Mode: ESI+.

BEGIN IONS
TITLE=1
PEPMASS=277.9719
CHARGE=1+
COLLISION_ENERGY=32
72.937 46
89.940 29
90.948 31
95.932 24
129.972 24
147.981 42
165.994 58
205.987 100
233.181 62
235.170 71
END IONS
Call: Likely inorganic or metal-containing ion. Estimated probability 0.80. Eluted at 8.8 min.

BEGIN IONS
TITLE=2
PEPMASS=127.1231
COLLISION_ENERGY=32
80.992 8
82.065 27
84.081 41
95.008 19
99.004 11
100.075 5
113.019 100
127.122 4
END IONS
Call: Ion formula probably C7H15N2+. The call may need more than this one scan. The spectrum may be mixed. Eluted at 8.8 min.

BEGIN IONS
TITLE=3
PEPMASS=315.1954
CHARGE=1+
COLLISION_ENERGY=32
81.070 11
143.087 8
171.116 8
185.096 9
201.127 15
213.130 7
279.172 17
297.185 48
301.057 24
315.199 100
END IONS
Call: Losses from the precursor: H2O to 297.185. By mass alone: 81.070 C6H9+. No confident formula. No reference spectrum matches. Eluted at 8.8 min.

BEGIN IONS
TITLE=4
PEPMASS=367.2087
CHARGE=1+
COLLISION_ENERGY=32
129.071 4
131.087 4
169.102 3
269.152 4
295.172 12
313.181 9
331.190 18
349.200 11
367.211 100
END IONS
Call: Ion formula probably C18H32NaO6+. Eluted at 8.8 min.

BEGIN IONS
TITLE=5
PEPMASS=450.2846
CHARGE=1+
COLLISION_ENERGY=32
72.081 7 C4H10N+
76.039 7 C2H6NO2+
86.096 8 C5H12N+
124.076 27 C7H10NO+
129.102 10
170.082 44 C8H12NO3+
187.071 7
334.202 9 C19H28NO4+
432.272 23
450.285 100 precursor
END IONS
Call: Ion formula probably C25H40NO6+. This scan alone may not settle the call. Estimated probability 0.82. Eluted at 8.8 min.

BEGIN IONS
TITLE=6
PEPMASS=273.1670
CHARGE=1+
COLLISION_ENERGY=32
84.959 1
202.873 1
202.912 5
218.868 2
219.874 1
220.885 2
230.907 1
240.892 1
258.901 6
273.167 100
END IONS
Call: Likely inorganic or metal-containing ion. Estimated probability 0.80. Eluted at 8.8 min.

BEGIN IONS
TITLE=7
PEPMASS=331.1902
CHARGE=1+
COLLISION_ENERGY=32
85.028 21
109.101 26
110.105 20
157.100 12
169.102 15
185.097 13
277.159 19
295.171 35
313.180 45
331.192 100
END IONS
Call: Losses from the precursor: H2O to 313.180, 3 H2O to 277.159. By mass alone: 169.102 C13H13+, 109.101 C8H13+, 85.028 C4H5O2+. No confident formula. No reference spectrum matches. Eluted at 8.8 min.

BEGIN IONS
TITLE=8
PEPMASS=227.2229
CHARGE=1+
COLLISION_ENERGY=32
84.081 100 C5H10N+
84.960 46
96.081 22 C6H10N+
127.123 93 C7H15N2+
139.123 58 C8H15N2+ (loss of C4H12N2)
143.155 51 C8H19N2+ (loss of C4H8N2)
168.925 36
203.938 28
212.947 33
227.222 64 precursor
END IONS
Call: Ion formula probably C12H27N4+. Estimated probability 0.66. Eluted at 8.8 min.
Candidates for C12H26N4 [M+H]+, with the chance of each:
- 1,5,9,13-tetrazacyclohexadec-13-ene, C1=NCCCNCCCNCCCNCC1 0.24
- 1,5,8,12-tetrazabicyclo[10.2.2]hexadecane, C1CNCCNCCCN2CCN(C1)CC2 0.10
- 1,4,8,11-tetrazabicyclo[6.6.2]hexadecane, C1CNCCN2CCCNCCN(C1)CC2 0.06
- not listed 0.60

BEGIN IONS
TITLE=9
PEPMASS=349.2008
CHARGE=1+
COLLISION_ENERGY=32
81.070 18 C6H9+
129.071 14 C10H9+
131.087 14
143.085 16 C11H11+
169.101 17 C13H13+
185.096 25 C13H13O+
277.159 18 C20H21O+ (loss of H8O4)
295.169 50 C20H23O2+ (loss of 3 H2O)
313.181 76 C20H25O3+ (loss of 2 H2O)
331.189 100
END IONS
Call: Likely formula C20H28O5 ([M+H]+, ion C20H29O5+). Estimated probability 0.75. Eluted at 8.8 min.

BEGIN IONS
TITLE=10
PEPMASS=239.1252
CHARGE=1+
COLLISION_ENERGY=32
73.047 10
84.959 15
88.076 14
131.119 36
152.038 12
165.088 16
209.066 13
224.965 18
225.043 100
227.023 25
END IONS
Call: Likely siloxane background ion. Estimated probability 0.95. The spectrum may be mixed. Eluted at 8.8 min.

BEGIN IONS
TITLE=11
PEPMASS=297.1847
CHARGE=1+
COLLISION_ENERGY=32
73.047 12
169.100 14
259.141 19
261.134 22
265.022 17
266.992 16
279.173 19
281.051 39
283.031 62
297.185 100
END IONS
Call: Composition C20H25O2+; not identified further. This scan alone may not settle the call. The spectrum may be mixed. Eluted at 8.8 min.

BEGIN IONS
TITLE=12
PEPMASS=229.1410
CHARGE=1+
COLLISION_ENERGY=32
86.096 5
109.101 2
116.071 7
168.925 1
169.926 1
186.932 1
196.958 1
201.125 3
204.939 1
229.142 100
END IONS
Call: Likely inorganic or metal-containing ion. This scan alone may not settle the call. Estimated probability 0.78. Eluted at 8.9 min.

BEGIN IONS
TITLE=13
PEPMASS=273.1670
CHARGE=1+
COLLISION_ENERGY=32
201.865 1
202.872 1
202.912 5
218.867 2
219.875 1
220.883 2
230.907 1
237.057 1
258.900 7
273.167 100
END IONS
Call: Likely inorganic or metal-containing ion. Estimated probability 0.80. Eluted at 8.9 min.

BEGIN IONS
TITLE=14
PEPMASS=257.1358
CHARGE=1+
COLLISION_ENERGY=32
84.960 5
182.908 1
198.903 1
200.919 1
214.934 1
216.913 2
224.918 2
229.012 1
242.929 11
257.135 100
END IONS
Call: Likely inorganic or metal-containing ion. Estimated probability 0.80. Eluted at 8.9 min.

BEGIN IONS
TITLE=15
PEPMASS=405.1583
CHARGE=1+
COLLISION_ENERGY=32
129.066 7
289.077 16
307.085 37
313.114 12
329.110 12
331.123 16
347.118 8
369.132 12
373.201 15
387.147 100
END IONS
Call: Losses from the precursor: H2O to 387.147. By mass alone: 129.066 C5H9N2O2+. No confident formula. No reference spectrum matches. The spectrum may be mixed. Eluted at 8.9 min.

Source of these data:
Organism or sample type: Homo sapiens
Mass spectrometer: Thermo Q Exactive HF-X Orbitrap
Preparation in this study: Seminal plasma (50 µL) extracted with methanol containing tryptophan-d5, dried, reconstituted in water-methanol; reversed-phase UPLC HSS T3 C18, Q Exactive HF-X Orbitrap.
Clinical group: low semen quality
Material: seminal plasma
Birth outcome: Live birth
This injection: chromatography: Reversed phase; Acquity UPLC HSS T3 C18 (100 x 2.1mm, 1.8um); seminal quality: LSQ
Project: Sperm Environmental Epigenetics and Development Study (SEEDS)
